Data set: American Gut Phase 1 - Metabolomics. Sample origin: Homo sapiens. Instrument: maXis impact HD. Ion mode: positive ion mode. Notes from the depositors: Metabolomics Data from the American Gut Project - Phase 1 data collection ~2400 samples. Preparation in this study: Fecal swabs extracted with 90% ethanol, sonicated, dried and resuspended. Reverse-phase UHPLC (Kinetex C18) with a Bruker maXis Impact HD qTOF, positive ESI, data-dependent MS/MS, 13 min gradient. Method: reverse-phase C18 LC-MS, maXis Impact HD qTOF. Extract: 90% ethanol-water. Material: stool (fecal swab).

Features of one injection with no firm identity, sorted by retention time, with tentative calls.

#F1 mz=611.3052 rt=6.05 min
611.305 / 1.00 = C29H48NaO12+ precursor
609.330 / 0.15
553.286 / 0.02
552.289 / 0.05
551.288 / 0.16 = C29H43O10+ (loss of H5NaO2)
550.302 / 0.02 = C26H46O12+•
549.278 / 0.01
492.266 / 0.03
491.259 / 0.07 = C25H40NaO8+
489.285 / 0.02
432.242 / 0.01
431.243 / 0.08 = C23H36NaO6+
372.222 / 0.02
371.220 / 0.02 = C21H32NaO4+
369.239 / 0.02 = C22H34NaO3+
230.202 / 0.02 = C17H26+•
229.195 / 0.06 = C17H25+
173.137 / 0.01
159.116 / 0.03 = C12H15+
147.118 / 0.02 = C11H15+
145.108 / 0.01
131.084 / 0.01
What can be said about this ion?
Ion formula probably C29H48NaO12+. A better scan would help confirm this. (p = 0.80)

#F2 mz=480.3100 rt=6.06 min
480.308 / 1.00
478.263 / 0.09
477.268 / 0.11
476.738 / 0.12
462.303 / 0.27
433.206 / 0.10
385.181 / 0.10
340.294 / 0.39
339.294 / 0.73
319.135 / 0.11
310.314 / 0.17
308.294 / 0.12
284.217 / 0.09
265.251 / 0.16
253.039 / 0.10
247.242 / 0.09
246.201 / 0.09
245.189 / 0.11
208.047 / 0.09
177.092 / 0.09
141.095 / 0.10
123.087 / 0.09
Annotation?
Composition C23H47NO7P+; not identified further.

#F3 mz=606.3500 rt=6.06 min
604.420 / 0.21
603.405 / 0.55
551.280 / 0.58
530.303 / 0.21
529.300 / 0.71 = C27H45O10+ (loss of C2H7NO2)
527.321 / 0.23 = C28H47O9+ (loss of CH5NO3)
491.261 / 0.31 = C27H39O8+
489.276 / 0.36
470.278 / 0.22
469.279 / 0.18 = C25H41O8+
431.239 / 0.17
429.270 / 0.25 = C19H41O10+
349.238 / 0.39 = C21H33O4+
305.242 / 0.20
289.219 / 0.25
229.195 / 1.00 = C17H25+
187.151 / 0.21
173.134 / 0.19
159.118 / 0.38 = C12H15+
135.116 / 0.30
119.082 / 0.18
89.059 / 0.24 = C4H9O2+
What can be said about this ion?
Ion formula probably C29H52NO12+. A better scan would help confirm this. (p = 0.81)
